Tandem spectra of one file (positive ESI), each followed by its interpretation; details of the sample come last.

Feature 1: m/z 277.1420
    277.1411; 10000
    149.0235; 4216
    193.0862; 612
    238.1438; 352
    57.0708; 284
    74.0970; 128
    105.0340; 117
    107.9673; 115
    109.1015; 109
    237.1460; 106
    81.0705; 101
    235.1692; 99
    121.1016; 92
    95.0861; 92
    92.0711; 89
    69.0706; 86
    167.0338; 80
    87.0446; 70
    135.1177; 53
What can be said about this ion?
Ion formula C14H22NaO4+; adduct and structure open. Another ion of the same compound would help confirm this. Eluted at 12.7 min.

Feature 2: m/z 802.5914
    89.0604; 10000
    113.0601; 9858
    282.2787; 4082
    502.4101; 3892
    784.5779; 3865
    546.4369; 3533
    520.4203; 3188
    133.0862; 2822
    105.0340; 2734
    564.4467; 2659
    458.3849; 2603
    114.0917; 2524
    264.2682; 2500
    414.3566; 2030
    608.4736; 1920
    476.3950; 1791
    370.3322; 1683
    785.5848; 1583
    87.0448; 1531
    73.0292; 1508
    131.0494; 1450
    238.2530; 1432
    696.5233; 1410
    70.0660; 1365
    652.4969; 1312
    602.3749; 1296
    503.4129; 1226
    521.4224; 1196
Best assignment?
Low-mass fragments fit 89.0604 C4H9O2+, 87.0448 C4H7O2+, 73.0292 C3H5O2+, 70.0660 C4H8N+. Commonly read as 89.0604 (polyethylene glycol unit), though other structures fit. Eluted at 12.5 min.

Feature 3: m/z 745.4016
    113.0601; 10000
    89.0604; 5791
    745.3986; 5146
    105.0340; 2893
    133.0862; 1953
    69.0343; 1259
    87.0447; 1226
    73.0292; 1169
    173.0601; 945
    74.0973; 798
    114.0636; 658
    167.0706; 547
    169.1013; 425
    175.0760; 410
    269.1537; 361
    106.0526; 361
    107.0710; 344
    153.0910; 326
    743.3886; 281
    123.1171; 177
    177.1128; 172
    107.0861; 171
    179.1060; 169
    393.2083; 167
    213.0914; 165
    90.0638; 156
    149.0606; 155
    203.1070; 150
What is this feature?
Low-mass fragments fit 89.0604 C4H9O2+, 87.0447 C4H7O2+, 74.0973 C4H12N+, 73.0292 C3H5O2+, 69.0343 C4H5O+. Commonly read as 89.0604 (polyethylene glycol unit), though other structures fit. Eluted at 12.8 min.

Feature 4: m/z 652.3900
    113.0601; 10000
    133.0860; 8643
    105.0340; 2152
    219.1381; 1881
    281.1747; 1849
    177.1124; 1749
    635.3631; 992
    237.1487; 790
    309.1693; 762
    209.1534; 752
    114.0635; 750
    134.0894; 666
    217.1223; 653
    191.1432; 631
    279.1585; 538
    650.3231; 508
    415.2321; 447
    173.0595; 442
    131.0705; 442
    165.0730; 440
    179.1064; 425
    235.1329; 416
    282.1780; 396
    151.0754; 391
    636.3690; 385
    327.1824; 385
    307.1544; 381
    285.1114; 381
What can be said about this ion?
Best ion formula, uncertain: C31H58NO13+. Confidence 0.63. Eluted at 12.8 min.
Peaks: 635.3631 = C31H55O13+ (NH3 lost); 309.1693 = C17H25O5+; 281.1747 = C16H25O4+; 237.1487 = C14H21O3+; 235.1329 = C14H19O3+; 219.1381 = C14H19O2+; 217.1223 = C14H17O2+; 191.1432 = C13H19O+; 177.1124 = C8H17O4+; 173.0595 = C11H9O2+; 131.0705 = C6H11O3+; 113.0601 = C6H9O2+; 105.0340 = C7H5O+

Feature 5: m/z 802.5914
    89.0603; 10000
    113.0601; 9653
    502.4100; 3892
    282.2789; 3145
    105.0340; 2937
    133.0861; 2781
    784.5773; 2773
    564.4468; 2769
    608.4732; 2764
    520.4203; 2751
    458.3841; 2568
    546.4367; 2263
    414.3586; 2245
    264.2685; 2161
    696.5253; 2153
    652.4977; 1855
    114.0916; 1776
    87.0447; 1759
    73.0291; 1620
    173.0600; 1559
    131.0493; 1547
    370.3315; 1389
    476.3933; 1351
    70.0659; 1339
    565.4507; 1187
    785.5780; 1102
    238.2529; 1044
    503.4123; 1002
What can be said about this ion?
Low-mass fragments fit 89.0603 C4H9O2+, 87.0447 C4H7O2+, 73.0291 C3H5O2+, 70.0659 C4H8N+. Commonly read as 89.0603 (polyethylene glycol unit), though other structures fit. Eluted at 12.5 min.

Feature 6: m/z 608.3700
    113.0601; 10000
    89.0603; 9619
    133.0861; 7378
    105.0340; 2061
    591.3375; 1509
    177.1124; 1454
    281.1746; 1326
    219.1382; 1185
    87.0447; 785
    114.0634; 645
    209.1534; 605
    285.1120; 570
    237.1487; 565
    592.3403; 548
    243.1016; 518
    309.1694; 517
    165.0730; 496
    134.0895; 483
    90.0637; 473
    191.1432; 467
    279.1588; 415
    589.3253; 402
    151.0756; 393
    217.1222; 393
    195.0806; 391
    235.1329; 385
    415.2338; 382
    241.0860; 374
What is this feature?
Low-mass fragments fit 89.0603 C4H9O2+, 87.0447 C4H7O2+. Commonly read as 89.0603 (polyethylene glycol unit), though other structures fit. Tentative formulas, best first: C33H55NO7P+, score 0.26. Eluted at 12.8 min.

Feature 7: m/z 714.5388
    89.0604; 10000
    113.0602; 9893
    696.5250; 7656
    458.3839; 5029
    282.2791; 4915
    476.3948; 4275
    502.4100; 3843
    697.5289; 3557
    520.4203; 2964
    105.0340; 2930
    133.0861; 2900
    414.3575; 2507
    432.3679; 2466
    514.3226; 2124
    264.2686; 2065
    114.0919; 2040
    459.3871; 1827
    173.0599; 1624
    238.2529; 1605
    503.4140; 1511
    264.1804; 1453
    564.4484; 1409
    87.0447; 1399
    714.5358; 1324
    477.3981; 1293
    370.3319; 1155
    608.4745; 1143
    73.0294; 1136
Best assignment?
Low-mass fragments fit 114.0919 C6H12NO+, 113.0602 C6H9O2+, 89.0604 C4H9O2+, 87.0447 C4H7O2+, 73.0294 C3H5O2+. Commonly read as 89.0604 (polyethylene glycol unit), though other structures fit. Eluted at 12.5 min.

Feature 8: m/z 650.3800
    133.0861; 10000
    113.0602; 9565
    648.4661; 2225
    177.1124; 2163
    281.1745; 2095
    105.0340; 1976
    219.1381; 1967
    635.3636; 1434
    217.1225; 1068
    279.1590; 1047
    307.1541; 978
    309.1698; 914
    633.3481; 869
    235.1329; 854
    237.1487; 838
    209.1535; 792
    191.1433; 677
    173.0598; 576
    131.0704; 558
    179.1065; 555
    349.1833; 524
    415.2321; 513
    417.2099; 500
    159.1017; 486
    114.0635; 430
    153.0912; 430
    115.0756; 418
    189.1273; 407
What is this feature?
Low-mass fragments fit 113.0602 C6H9O2+. Tentative formulas, best first: C35H57NO8P+, score 0.09. Eluted at 12.7 min.

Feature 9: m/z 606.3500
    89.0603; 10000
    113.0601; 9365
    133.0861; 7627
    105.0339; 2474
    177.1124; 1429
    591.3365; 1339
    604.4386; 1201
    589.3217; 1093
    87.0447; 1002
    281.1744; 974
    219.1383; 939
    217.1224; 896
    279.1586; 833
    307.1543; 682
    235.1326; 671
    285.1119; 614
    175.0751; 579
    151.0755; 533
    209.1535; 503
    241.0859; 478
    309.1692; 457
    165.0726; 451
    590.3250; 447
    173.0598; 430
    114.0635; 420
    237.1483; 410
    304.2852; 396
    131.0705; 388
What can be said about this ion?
Low-mass fragments fit 89.0603 C4H9O2+, 87.0447 C4H7O2+. Commonly read as 89.0603 (polyethylene glycol unit), though other structures fit. Eluted at 12.7 min.

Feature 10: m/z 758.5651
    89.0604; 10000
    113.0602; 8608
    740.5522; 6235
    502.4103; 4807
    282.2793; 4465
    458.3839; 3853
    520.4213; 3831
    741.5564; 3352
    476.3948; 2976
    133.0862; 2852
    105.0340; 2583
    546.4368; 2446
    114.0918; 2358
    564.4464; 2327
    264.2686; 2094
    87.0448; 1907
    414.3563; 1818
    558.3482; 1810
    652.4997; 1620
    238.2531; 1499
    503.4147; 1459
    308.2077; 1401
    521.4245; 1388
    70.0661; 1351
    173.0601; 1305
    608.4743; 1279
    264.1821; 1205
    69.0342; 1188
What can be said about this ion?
Low-mass fragments fit 114.0918 C6H12NO+, 113.0602 C6H9O2+, 89.0604 C4H9O2+, 87.0448 C4H7O2+, 70.0661 C4H8N+, 69.0342 C4H5O+. Commonly read as 89.0604 (polyethylene glycol unit), though other structures fit. Eluted at 12.5 min.

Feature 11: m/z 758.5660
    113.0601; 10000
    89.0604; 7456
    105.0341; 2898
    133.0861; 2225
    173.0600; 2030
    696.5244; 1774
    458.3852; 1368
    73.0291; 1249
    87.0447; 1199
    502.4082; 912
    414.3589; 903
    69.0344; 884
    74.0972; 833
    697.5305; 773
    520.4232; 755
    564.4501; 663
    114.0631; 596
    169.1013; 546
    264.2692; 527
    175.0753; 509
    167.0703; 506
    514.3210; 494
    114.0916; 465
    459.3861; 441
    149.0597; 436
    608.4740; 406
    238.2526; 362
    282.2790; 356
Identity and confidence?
Low-mass fragments fit 169.1013 C13H13+, 113.0601 C6H9O2+, 89.0604 C4H9O2+, 87.0447 C4H7O2+, 74.0972 C4H12N+, 73.0291 C3H5O2+, 69.0344 C4H5O+. Commonly read as 89.0604 (polyethylene glycol unit), though other structures fit. Eluted at 12.8 min.

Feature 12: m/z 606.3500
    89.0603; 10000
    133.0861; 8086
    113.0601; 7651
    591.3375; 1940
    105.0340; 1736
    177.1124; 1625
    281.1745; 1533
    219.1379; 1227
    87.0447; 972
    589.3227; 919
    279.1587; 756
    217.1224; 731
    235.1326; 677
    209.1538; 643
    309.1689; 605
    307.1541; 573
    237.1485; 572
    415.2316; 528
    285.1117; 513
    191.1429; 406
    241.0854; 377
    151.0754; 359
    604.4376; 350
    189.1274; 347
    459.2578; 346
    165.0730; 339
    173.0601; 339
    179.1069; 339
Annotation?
Low-mass fragments fit 89.0603 C4H9O2+, 87.0447 C4H7O2+. Commonly read as 89.0603 (polyethylene glycol unit), though other structures fit. Eluted at 12.8 min.

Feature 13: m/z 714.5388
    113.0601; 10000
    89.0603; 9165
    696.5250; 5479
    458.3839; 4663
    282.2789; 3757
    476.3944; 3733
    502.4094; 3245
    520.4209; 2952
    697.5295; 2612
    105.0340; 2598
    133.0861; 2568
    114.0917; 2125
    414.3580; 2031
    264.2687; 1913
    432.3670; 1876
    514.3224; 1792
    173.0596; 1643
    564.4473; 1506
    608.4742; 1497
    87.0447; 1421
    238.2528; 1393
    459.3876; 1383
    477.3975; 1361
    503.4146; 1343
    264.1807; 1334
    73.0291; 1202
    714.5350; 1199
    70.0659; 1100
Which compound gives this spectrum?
Low-mass fragments fit 89.0603 C4H9O2+, 87.0447 C4H7O2+, 73.0291 C3H5O2+, 70.0659 C4H8N+. Commonly read as 89.0603 (polyethylene glycol unit), though other structures fit. Eluted at 12.6 min.

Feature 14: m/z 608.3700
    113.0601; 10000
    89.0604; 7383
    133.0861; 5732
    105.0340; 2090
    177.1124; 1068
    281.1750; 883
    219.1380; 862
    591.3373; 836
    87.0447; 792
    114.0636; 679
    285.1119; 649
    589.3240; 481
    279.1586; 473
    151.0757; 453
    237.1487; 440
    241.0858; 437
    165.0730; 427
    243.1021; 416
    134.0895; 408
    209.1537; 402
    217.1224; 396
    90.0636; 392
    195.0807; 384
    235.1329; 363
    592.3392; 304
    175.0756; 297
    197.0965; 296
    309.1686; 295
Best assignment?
Low-mass fragments fit 113.0601 C6H9O2+, 89.0604 C4H9O2+, 87.0447 C4H7O2+. Commonly read as 89.0604 (polyethylene glycol unit), though other structures fit. Eluted at 12.7 min.

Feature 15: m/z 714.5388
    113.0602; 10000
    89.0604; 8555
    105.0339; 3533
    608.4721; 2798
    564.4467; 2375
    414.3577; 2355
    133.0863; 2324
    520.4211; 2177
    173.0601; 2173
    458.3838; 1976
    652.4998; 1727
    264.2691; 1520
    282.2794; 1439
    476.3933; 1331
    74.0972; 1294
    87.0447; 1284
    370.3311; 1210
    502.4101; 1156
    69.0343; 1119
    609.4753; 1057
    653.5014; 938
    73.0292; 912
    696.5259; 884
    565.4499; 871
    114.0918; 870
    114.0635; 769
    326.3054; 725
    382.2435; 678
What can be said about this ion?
Low-mass fragments fit 113.0602 C6H9O2+, 89.0604 C4H9O2+, 87.0447 C4H7O2+, 74.0972 C4H12N+, 73.0292 C3H5O2+, 69.0343 C4H5O+. Commonly read as 89.0604 (polyethylene glycol unit), though other structures fit. Eluted at 12.7 min.

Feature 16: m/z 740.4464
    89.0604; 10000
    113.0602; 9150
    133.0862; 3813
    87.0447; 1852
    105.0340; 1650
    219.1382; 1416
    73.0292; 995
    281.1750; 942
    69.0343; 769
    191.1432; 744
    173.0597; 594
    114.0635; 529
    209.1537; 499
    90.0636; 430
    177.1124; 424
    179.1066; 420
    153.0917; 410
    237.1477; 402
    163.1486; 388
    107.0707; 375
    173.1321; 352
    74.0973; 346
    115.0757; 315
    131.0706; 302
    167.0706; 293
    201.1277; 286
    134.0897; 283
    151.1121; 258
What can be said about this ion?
Low-mass fragments fit 113.0602 C6H9O2+, 89.0604 C4H9O2+, 87.0447 C4H7O2+, 73.0292 C3H5O2+, 69.0343 C4H5O+. Commonly read as 89.0604 (polyethylene glycol unit), though other structures fit. Tentative formulas, best first: C35H66NO15+, score 0.12. Eluted at 12.8 min.

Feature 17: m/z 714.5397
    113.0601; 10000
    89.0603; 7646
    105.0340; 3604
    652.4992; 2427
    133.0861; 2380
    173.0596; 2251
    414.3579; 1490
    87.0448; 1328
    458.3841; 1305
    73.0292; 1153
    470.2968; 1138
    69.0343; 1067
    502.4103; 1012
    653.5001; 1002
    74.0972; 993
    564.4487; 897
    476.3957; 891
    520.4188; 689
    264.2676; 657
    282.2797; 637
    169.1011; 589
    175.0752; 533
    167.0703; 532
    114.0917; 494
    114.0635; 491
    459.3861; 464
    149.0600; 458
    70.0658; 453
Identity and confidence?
Low-mass fragments fit 169.1011 C13H13+, 89.0603 C4H9O2+, 87.0448 C4H7O2+, 74.0972 C4H12N+, 73.0292 C3H5O2+, 69.0343 C4H5O+. Commonly read as 89.0603 (polyethylene glycol unit), though other structures fit. Eluted at 12.8 min.

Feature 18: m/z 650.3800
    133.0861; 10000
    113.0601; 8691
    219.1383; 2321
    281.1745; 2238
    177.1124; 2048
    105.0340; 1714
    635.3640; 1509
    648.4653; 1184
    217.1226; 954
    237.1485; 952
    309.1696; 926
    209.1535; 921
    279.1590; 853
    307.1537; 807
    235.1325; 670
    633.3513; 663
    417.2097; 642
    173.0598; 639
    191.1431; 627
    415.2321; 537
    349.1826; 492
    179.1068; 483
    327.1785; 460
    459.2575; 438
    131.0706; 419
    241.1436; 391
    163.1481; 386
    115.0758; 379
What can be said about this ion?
Tentative formulas, best first: C37H52N3O7+, score 0.16. Eluted at 12.8 min.

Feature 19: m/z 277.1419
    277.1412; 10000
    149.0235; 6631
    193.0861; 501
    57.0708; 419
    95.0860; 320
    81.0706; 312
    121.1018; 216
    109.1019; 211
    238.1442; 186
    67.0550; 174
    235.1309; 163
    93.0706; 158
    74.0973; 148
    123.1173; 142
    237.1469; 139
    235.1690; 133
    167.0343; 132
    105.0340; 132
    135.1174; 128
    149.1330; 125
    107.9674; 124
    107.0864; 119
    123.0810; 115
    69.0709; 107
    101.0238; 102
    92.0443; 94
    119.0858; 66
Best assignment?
Ion formula C14H22NaO4+; adduct and structure open. Another ion of the same compound would help confirm this. Eluted at 12.5 min.

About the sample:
Source: Theonella swinhoei
Mass spectrometer: Q Exactive
Strain: yellow chemotype
Project: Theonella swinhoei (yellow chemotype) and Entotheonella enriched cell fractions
